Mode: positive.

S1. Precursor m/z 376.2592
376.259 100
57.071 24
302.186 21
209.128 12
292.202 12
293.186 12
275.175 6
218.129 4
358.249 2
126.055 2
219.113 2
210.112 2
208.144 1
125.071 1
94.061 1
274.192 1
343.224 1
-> Likely CC(C)(C)C(=O)Nc1cc(NC(=O)C(C)(C)C)cc(NC(=O)C(C)(C)C)c1 (C21H33N3O3, [M+H]+). Likely class: Benzene and substituted derivatives. (p = 0.75). Eluted at 4.4 min.
Assigned peaks: 57.071: C4H9+ (*C(C)(C)C); 125.071: C6H9N2O+; 126.055: C6H8NO2+; 208.144: C11H18N3O+ (C10H16O2 lost); 209.128: C11H17N2O2+ (C10H17NO lost); 210.112: C11H16NO3+ (C10H18N2 lost); 218.129: C12H16N3O+ (C9H18O2 lost); 219.113: C12H15N2O2+ (C9H19NO lost); 275.175: C16H23N2O2+ (*c1cc(NC(=O)C(C)(C)C)cc(NC(=O)C(C)(C)C)c1); 292.202: C16H26N3O2+ (*Nc1cc(NC(=O)C(C)(C)C)cc(NC(=O)C(C)(C)C)c1); 293.186: C16H25N2O3+ (C5H9N lost); 302.186: C17H24N3O2+ (C4H10O lost); 358.249: C21H32N3O2+ (H2O lost); 376.259: C21H34N3O3+ (precursor)
Structure candidates for C21H33N3O3 [M+H]+, most likely first: CC(C)(C)C(=O)Nc1cc(NC(=O)C(C)(C)C)cc(NC(=O)C(C)(C)C)c1 (0.75); not listed (0.25)

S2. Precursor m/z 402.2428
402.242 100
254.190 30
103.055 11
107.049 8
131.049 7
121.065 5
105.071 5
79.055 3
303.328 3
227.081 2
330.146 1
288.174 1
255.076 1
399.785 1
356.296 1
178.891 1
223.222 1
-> Best ion formula, uncertain: C27H32NO2+. (p = 0.66). Eluted at 4.4 min.
Assigned peaks: 79.055: C6H7+; 103.055: C8H7+; 105.071: C8H9+; 107.049: C7H7O+; 121.065: C8H9O+; 131.049: C9H7O+; 254.190: C18H24N+ (C9H8O2 lost); 402.242: C27H32NO2+ (precursor)

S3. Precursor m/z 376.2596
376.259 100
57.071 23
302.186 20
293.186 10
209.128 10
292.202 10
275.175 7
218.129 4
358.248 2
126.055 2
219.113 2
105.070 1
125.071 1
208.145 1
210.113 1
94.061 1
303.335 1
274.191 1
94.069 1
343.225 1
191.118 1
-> Likely CC(C)(C)C(=O)Nc1cc(NC(=O)C(C)(C)C)cc(NC(=O)C(C)(C)C)c1 (C21H33N3O3, [M+H]+). Likely class: Benzene and substituted derivatives. (p = 0.75). Eluted at 4.5 min.
Assigned peaks: 57.071: C4H9+ (*C(C)(C)C); 105.070: C8H9+; 125.071: C6H9N2O+; 126.055: C6H8NO2+; 208.145: C11H18N3O+ (C10H16O2 lost); 209.128: C11H17N2O2+ (C10H17NO lost); 210.113: C11H16NO3+ (C10H18N2 lost); 218.129: C12H16N3O+ (C9H18O2 lost); 219.113: C12H15N2O2+ (C9H19NO lost); 275.175: C16H23N2O2+ (*c1cc(NC(=O)C(C)(C)C)cc(NC(=O)C(C)(C)C)c1); 293.186: C16H25N2O3+ (C5H9N lost); 302.186: C17H24N3O2+ (C4H10O lost); 376.259: C21H34N3O3+ (precursor)
Structure candidates for C21H33N3O3 [M+H]+, most likely first: CC(C)(C)C(=O)Nc1cc(NC(=O)C(C)(C)C)cc(NC(=O)C(C)(C)C)c1 (0.75); not listed (0.25)

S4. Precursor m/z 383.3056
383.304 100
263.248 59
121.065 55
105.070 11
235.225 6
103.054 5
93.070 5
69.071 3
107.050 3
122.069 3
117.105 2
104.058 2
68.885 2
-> Fragments with one fitting formula: 121.065 C8H9O+, 105.070 C8H9+, 103.054 C8H7+, 93.070 C7H9+. Formula: undetermined. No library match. Eluted at 4.5 min.

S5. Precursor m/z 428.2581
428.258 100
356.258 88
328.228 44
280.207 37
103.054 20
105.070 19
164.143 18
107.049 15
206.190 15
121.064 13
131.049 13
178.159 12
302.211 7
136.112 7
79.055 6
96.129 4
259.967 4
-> Fragments with one fitting formula: 136.112 C9H14N+, 107.049 C7H7O+, 105.070 C8H9+, 103.054 C8H7+, 79.055 C6H7+. Formula: undetermined. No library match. Eluted at 4.5 min.

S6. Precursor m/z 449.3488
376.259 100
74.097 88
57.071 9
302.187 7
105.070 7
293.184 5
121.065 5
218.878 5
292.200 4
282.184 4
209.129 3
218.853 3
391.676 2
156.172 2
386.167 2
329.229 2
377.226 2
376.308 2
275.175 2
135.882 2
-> Fragments with one fitting formula: 105.070 C8H9+, 74.097 C4H12N+. Ranked ion formulas (unconfirmed): C25H45N4O3+, score 0.23. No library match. Eluted at 4.5 min.

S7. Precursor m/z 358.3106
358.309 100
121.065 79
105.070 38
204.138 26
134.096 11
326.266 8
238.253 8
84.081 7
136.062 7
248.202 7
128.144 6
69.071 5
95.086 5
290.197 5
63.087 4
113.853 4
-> Fragments with one fitting formula: 136.062 C5H6N5+, 128.144 C8H18N+, 121.065 C8H9O+, 105.070 C8H9+, 95.086 C7H11+, 84.081 C5H10N+, 69.071 C5H9+. Formula: undetermined. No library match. Eluted at 4.5 min.

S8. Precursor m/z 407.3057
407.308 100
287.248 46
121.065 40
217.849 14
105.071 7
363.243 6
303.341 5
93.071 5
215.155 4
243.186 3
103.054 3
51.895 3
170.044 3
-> Fragments with one fitting formula: 121.065 C8H9O+, 105.071 C8H9+, 103.054 C8H7+. Formula: undetermined. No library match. Eluted at 4.5 min.

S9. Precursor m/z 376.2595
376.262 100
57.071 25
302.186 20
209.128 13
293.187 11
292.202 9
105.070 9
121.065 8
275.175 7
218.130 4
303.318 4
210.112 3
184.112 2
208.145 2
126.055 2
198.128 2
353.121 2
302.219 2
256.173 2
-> Likely CC(C)(C)C(=O)Nc1cc(NC(=O)C(C)(C)C)cc(NC(=O)C(C)(C)C)c1 (C21H33N3O3, [M+H]+). Likely class: Benzene and substituted derivatives. (p = 0.72). Eluted at 4.6 min.
Assigned peaks: 57.071: C4H9+ (*C(C)(C)C); 105.070: C8H9+; 121.065: C8H9O+; 126.055: C6H8NO2+; 184.112: C13H14N+ (C8H20N2O3 lost); 198.128: C14H16N+ (C7H18N2O3 lost); 208.145: C11H18N3O+ (C10H16O2 lost); 209.128: C11H17N2O2+ (C10H17NO lost); 292.202: C16H26N3O2+ (*Nc1cc(NC(=O)C(C)(C)C)cc(NC(=O)C(C)(C)C)c1); 293.187: C16H25N2O3+ (C5H9N lost); 302.186: C17H24N3O2+ (C4H10O lost); 376.262: C21H34N3O3+ (precursor)
Structure candidates for C21H33N3O3 [M+H]+, most likely first: CC(C)(C)C(=O)Nc1cc(NC(=O)C(C)(C)C)cc(NC(=O)C(C)(C)C)c1 (0.72); not listed (0.28)

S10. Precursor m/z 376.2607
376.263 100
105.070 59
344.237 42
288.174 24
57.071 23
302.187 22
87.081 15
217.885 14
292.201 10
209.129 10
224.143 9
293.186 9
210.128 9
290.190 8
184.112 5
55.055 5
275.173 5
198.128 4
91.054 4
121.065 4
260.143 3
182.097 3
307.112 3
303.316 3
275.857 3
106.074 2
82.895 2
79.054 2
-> Best ion formula, uncertain: C21H34N3O3+. A better scan would help confirm this. (p = 0.83). Eluted at 4.6 min.
Assigned peaks: 55.055: C4H7+; 57.071: C4H9+; 87.081: C5H11O+; 91.054: C7H7+; 105.070: C8H9+; 121.065: C8H9O+; 182.097: C13H12N+ (C8H22N2O3 lost); 184.112: C13H14N+ (C8H20N2O3 lost); 198.128: C14H16N+ (C7H18N2O3 lost); 209.129: C11H17N2O2+ (C10H17NO lost); 293.186: C16H25N2O3+ (C5H9N lost); 302.187: C17H24N3O2+ (C4H10O lost); 376.263: C21H34N3O3+ (precursor)

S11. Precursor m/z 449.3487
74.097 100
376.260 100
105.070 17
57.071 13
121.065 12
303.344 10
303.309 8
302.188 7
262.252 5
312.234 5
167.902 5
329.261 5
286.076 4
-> Fragments with one fitting formula: 121.065 C8H9O+, 105.070 C8H9+, 74.097 C4H12N+. Ranked ion formulas (unconfirmed): C25H45N4O3+, score 0.47. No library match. Eluted at 4.7 min.

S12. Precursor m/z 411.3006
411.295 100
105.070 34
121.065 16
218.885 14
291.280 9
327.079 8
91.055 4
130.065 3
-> Fragments with one fitting formula: 121.065 C8H9O+, 105.070 C8H9+, 91.055 C7H7+. Formula: undetermined. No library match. Eluted at 4.7 min.

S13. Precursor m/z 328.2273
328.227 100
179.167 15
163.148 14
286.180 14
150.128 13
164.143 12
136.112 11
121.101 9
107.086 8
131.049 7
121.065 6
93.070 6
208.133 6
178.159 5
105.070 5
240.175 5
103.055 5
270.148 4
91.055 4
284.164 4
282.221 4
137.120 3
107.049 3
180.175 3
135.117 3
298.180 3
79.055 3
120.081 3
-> Likely formula C21H29NO2 ([M+H]+, ion C21H30NO2+). (p = 0.87). Eluted at 4.7 min.
Assigned peaks: 79.055: C6H7+; 91.055: C7H7+; 93.070: C7H9+; 103.055: C8H7+; 105.070: C8H9+; 107.049: C7H7O+; 107.086: C8H11+; 120.081: C8H10N+; 121.065: C8H9O+; 121.101: C9H13+; 131.049: C9H7O+ (C12H23NO lost); 135.117: C10H15+ (C11H15NO2 lost); 136.112: C9H14N+ (C12H16O2 lost); 150.128: C10H16N+ (C11H14O2 lost); 163.148: C12H19+ (C9H11NO2 lost); 164.143: C11H18N+ (C10H12O2 lost); 178.159: C12H20N+ (C9H10O2 lost); 180.175: C12H22N+ (C9H8O2 lost); 208.133: C12H18NO2+ (C9H12 lost); 240.175: C17H22N+ (C4H8O2 lost); 284.164: C18H22NO2+ (C3H8 lost); 286.180: C18H24NO2+ (C3H6 lost); 328.227: C21H30NO2+ (precursor)

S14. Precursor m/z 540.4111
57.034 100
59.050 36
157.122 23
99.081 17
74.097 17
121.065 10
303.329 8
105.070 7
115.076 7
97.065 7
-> Likely formula C27H54O9 ([M+NH4]+, ion C27H58NO9+). Likely class: Organooxygen compounds. (p = 0.86). Eluted at 4.8 min.
Assigned peaks: 57.034: C3H5O+; 59.050: C3H7O+; 97.065: C6H9O+; 99.081: C6H11O+; 105.070: C8H9+; 115.076: C6H11O2+; 121.065: C8H9O+; 157.122: C9H17O2+
Structure candidates for C27H54O9 [M+NH4]+, most likely first: C=CCOCC(C)OCC(C)OCC(C)OCC(C)OCC(C)OCC(C)OCC(C)OCC(C)O (in silico) (0.19); C=CCOC(C)COC(C)COC(C)COC(C)COC(C)COC(C)COC(C)COC(C)CO (in silico) (0.03); not listed (0.78)

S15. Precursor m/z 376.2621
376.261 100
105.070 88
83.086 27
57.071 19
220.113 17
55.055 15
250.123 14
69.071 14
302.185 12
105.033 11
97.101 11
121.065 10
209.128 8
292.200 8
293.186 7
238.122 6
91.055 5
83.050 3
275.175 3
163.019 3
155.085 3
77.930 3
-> Fragments with one fitting formula: 121.065 C8H9O+, 105.070 C8H9+, 105.033 C7H5O+, 97.101 C7H13+, 91.055 C7H7+, 83.086 C6H11+, 69.071 C5H9+. Formula: undetermined. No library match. Eluted at 4.8 min.

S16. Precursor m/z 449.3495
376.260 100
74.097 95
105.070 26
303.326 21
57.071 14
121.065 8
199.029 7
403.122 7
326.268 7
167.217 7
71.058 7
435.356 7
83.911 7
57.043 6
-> Fragments with one fitting formula: 121.065 C8H9O+, 105.070 C8H9+, 74.097 C4H12N+, 57.071 C4H9+. Formula: undetermined. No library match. Eluted at 4.8 min.

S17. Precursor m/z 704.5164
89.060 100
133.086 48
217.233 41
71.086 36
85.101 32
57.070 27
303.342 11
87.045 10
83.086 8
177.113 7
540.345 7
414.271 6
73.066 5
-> Tentatively CCCCCCCCCCOCCOCCOCCOCCOCCOCCOCCOCCOCCOCCOCCOCCO or a related isomer (C34H70O13, [M+NH4]+). Likely class: Organooxygen compounds. (p = 0.56). Eluted at 4.8 min.
Assigned peaks: 57.070: C4H9+; 71.086: C5H11+; 73.066: C4H9O+; 83.086: C6H11+; 85.101: C6H13+; 87.045: C4H7O2+; 89.060: C4H9O2+; 133.086: C6H13O3+; 177.113: C8H17O4+; 414.271: C18H40NO9+
Structure candidates for C34H70O13 [M+NH4]+, most likely first: CCCCCCCCCCOCCOCCOCCOCCOCCOCCOCCOCCOCCOCCOCCOCCO (0.56); not listed (0.44)

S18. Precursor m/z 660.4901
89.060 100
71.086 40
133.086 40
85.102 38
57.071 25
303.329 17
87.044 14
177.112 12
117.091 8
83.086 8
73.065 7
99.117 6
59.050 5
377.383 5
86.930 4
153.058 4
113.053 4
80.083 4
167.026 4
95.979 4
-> Tentatively CCCCCCCCCCOCCOCCOCCOCCOCCOCCOCCOCCOCCOCCOCCO or a related isomer (C32H66O12, [M+NH4]+). Likely class: Organooxygen compounds. (p = 0.60). Eluted at 4.8 min.
Assigned peaks: 57.071: C4H9+; 59.050: C3H7O+; 71.086: C5H11+; 73.065: C4H9O+; 83.086: C6H11+; 85.102: C6H13+; 87.044: C4H7O2+; 89.060: C4H9O2+; 99.117: C7H15+; 117.091: C6H13O2+; 133.086: C6H13O3+; 177.112: C8H17O4+
Structure candidates for C32H66O12 [M+NH4]+, most likely first: CCCCCCCCCCOCCOCCOCCOCCOCCOCCOCCOCCOCCOCCOCCO (0.60); not listed (0.40)

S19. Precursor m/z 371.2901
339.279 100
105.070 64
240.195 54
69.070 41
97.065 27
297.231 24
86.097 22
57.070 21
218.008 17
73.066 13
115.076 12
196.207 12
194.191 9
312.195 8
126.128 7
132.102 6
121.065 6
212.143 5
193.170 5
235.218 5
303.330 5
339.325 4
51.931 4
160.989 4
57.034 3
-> Likely formula C20H38N2O4 ([M+H]+, ion C20H39N2O4+). (p = 0.85). Eluted at 4.8 min.
Assigned peaks: 57.070: C4H9+; 69.070: C5H9+; 73.066: C4H9O+; 86.097: C5H12N+; 97.065: C6H9O+; 105.070: C8H9+; 115.076: C6H11O2+; 121.065: C8H9O+; 126.128: C8H16N+; 132.102: C6H14NO2+; 193.170: C12H21N2+ (C8H18O4 lost); 194.191: C13H24N+ (C7H15NO4 lost); 196.207: C13H26N+ (C7H13NO4 lost); 235.218: C15H27N2+ (C5H12O4 lost); 240.195: C14H26NO2+ (C6H13NO2 lost)

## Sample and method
Sample origin: Staphylococcus
Mass spectrometer: Q Exactive HF
Study design: Butanol-extracted peptides from bacterial culture supernatants of Staphylococcus were analysed by non-targeted LC-MS/MS. The design includes heterologous expression of an antimicrobial peptide gene cluster and knockouts of individual cluster genes, plus cultures in different media.
Preparation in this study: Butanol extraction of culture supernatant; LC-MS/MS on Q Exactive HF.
Medium: BHI
Dataset: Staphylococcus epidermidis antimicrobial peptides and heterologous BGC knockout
Tags: Antimicrobial Peptides, Non-targeted Metabolomics
